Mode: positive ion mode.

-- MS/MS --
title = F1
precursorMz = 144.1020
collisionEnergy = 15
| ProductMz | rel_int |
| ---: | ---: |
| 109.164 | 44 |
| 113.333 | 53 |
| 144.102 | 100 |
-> Tentative composition C7H14NO2+. This scan alone may not settle the call. Retention 4 s.

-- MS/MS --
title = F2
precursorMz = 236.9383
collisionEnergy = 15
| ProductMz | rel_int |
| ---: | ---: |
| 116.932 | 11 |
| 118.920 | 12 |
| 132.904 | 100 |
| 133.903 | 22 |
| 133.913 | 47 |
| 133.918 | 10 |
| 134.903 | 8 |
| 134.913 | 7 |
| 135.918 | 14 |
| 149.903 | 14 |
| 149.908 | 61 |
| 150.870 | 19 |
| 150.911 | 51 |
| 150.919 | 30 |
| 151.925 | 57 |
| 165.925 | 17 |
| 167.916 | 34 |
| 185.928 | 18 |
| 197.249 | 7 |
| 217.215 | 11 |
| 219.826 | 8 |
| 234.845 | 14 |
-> Reads as inorganic or metal-containing ion. This scan alone may not settle the call. Confidence 0.78. Retention 7 s.

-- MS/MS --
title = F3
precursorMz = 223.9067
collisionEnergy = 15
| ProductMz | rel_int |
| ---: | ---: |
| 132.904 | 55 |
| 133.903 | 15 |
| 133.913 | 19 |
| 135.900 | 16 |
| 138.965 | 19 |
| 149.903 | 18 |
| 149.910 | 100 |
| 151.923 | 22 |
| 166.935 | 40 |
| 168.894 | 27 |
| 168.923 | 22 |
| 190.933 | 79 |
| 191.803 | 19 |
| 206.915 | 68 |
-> Reads as inorganic or metal-containing ion. This scan alone may not settle the call. Confidence 0.78. Retention 9 s.

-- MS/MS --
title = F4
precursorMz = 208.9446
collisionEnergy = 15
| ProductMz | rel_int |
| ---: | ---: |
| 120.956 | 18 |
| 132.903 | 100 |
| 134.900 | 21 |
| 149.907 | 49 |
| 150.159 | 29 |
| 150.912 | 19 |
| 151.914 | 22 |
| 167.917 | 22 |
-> Reads as inorganic or metal-containing ion. Confidence 0.80. Retention 13 s.

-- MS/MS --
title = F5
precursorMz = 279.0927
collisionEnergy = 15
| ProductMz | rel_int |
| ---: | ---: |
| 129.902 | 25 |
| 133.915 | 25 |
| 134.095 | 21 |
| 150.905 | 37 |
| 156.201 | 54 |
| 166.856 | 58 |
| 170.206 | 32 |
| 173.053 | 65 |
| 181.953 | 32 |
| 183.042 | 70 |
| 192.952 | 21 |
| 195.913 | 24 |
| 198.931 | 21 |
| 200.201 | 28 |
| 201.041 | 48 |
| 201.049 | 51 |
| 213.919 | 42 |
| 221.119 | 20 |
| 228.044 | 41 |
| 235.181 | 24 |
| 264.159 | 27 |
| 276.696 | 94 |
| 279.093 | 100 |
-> Composition C18H16OP+; not identified further. This scan alone may not settle the call. Some main peaks are unassigned, so the spectrum may be mixed. Retention 15 s.

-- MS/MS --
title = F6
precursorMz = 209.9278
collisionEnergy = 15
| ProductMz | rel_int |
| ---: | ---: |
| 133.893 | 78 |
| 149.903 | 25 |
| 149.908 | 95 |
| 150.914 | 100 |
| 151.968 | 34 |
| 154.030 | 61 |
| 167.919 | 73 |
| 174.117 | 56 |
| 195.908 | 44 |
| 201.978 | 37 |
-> Reads as inorganic or metal-containing ion. This scan alone may not settle the call. Confidence 0.78. The spectrum may be mixed. Retention 19 s.

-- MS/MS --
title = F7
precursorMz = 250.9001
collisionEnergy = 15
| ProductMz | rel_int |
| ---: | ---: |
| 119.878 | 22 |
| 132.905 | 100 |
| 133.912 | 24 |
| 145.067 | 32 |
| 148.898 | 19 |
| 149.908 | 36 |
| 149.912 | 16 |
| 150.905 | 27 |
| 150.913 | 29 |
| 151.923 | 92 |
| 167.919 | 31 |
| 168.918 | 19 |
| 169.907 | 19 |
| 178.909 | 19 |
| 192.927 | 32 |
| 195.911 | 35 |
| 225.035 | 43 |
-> Reads as inorganic or metal-containing ion. This scan alone may not settle the call. Confidence 0.78. Retention 21 s.

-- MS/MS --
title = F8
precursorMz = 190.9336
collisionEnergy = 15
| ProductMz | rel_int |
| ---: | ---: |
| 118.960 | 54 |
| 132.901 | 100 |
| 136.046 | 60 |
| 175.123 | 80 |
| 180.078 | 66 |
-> Reads as inorganic or metal-containing ion. This scan alone may not settle the call. Confidence 0.77. Retention 27 s.

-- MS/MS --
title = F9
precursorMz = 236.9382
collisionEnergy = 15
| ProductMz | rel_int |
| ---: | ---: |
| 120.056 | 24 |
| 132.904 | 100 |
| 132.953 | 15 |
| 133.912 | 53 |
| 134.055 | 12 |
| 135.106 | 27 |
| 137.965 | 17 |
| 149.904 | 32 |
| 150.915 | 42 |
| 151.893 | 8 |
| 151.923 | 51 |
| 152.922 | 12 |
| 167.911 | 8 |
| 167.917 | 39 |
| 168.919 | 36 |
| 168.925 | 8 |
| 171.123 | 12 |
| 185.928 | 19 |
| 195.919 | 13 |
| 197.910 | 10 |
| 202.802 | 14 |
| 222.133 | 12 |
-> Reads as inorganic or metal-containing ion. Confidence 0.80. Retention 28 s.

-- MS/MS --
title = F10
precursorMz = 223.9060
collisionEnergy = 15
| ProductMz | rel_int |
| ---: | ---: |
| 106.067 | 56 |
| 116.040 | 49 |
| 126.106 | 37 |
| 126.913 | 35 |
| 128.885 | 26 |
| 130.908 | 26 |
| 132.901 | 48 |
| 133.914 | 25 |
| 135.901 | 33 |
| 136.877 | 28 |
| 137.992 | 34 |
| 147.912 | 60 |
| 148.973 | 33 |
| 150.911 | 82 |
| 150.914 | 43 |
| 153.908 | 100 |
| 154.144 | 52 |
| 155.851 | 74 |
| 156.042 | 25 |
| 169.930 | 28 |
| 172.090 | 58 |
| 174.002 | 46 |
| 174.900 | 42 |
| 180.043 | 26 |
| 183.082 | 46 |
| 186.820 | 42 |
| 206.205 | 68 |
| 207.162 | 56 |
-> Reads as inorganic or metal-containing ion. This scan alone may not settle the call. Confidence 0.78. Retention 31 s.

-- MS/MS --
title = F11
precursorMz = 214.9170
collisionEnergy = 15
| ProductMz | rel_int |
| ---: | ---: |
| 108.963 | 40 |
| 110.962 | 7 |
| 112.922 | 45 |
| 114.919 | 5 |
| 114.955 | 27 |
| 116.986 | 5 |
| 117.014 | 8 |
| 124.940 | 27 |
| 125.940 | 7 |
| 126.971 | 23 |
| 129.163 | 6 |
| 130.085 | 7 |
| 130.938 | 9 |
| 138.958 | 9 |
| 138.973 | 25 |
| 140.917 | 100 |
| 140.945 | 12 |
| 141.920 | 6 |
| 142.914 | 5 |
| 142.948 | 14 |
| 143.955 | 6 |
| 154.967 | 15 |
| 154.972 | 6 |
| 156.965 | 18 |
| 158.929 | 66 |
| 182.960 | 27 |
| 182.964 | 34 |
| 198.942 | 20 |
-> Reads as inorganic or metal-containing ion. Confidence 0.80. Retention 36 s.

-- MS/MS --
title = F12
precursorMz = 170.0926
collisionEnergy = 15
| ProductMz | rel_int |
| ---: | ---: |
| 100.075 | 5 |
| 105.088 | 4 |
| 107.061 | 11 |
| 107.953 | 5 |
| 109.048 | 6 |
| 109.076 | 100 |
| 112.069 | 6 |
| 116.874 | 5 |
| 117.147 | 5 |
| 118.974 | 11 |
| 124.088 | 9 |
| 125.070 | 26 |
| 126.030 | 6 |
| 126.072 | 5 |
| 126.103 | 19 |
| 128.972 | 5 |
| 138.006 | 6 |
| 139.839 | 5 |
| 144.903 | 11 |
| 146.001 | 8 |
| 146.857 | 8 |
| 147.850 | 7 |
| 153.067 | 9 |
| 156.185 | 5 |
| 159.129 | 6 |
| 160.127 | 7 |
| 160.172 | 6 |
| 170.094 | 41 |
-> C7H12N3O2+; most likely C7H11N3O2 as [M+H]+. No structure assigned. Confidence 0.78. Retention 38 s.
Peak formulas, by exact mass: 170.094 precursor | 126.103 C6H12N3+ (loss of CO2) | 126.030 C4H4N3O2+ (loss of C3H8) | 125.070 C6H9N2O+ (loss of CH3NO) | 124.088 C6H10N3+ (loss of CH2O2) | 109.076 C6H9N2+ (loss of CH3NO2) | 107.061 C6H7N2+ (loss of CH5NO2) | 100.075 C5H10NO+ (loss of C2H2N2O)
Possible structures for C7H11N3O2 [M+H]+ (probability): 0.09 1-Methyl-L-histidine, Cn1cnc(CC(N)C(=O)O)c1 | 0.07 Ipronidazole, CC(C)c1ncc([N+](=O)[O-])n1C | 0.04 3-methylhistidine, Cn1cncc1CC(N)C(=O)O | 0.80 other

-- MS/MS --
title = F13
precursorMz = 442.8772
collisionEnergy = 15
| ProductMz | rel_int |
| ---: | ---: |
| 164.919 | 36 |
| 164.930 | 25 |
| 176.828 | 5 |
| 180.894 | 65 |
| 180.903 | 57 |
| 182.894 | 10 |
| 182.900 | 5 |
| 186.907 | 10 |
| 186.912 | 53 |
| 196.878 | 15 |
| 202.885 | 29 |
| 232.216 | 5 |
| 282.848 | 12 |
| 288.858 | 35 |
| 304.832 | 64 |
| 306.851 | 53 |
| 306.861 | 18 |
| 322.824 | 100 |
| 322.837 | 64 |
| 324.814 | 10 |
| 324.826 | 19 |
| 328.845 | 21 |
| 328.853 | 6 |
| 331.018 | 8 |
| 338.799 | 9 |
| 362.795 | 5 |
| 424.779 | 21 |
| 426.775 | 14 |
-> Reads as inorganic or metal-containing ion. This scan alone may not settle the call. Confidence 0.78. Retention 40 s.

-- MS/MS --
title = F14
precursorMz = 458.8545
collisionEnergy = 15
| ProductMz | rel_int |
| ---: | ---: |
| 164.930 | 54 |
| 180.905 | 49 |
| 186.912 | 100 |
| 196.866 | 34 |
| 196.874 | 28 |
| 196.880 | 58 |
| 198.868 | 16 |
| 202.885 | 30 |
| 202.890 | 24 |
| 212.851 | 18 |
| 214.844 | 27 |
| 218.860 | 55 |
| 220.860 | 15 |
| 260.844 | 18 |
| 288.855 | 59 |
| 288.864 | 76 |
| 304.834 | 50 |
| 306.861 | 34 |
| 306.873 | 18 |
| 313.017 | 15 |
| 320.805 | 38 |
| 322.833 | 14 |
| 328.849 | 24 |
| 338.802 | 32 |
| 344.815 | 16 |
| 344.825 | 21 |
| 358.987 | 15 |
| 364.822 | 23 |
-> Reads as inorganic or metal-containing ion. This scan alone may not settle the call. Confidence 0.78. Retention 40 s.

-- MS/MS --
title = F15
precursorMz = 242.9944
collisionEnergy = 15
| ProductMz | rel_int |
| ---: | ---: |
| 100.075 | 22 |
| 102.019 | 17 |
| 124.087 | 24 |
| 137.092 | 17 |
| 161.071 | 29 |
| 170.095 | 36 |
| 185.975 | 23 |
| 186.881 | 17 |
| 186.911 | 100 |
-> Reads as inorganic or metal-containing ion. This scan alone may not settle the call. Confidence 0.78. Retention 41 s.

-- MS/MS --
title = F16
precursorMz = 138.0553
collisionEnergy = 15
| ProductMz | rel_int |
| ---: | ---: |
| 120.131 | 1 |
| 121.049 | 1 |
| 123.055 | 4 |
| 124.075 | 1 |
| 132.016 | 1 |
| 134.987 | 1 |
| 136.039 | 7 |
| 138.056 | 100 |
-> Composition C7H8NO2+; not identified further. This scan alone may not settle the call. Retention 44 s.

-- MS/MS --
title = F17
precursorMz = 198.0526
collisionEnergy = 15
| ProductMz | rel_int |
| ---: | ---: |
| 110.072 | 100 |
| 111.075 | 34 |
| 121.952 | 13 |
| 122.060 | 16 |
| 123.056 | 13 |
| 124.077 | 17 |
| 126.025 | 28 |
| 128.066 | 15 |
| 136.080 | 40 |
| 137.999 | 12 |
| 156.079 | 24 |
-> Composition C7H13KNO3+; not identified further. This ion alone may not settle the call. Some main peaks are unassigned, so the spectrum may be mixed. Retention 45 s.

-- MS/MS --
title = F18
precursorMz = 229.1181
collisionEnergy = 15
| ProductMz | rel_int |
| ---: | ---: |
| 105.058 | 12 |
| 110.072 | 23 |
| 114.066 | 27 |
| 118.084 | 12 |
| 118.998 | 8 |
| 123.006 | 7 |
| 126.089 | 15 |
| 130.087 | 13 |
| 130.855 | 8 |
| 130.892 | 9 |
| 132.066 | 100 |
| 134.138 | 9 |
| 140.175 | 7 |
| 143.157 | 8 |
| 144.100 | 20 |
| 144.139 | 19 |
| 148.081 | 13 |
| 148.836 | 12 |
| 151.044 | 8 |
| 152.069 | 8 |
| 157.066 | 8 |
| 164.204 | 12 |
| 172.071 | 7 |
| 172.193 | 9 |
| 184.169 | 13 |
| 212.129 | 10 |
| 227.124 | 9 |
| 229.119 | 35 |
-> C10H17N2O4+; most likely C10H16N2O4 as [M+H]+. No structure assigned. This scan alone may not settle the call. Confidence 0.79. Retention 47 s.
Peak formulas, by exact mass: 229.119 precursor | 152.069 C8H10NO2+ (loss of C2H7NO2) | 132.066 C5H10NO3+ (loss of C5H7NO) | 130.087 C6H12NO2+ (loss of C4H5NO2)

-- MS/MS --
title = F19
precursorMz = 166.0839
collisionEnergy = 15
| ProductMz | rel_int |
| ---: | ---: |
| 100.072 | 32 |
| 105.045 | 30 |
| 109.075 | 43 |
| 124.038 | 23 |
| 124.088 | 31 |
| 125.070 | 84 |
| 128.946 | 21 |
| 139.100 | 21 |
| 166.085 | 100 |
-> Composition C7H13NNaO2+; not identified further. This ion alone may not settle the call. Some main peaks are unassigned, so the spectrum may be mixed. Retention 48 s.

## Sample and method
Acquired on: Waters SYNAPT G2-S
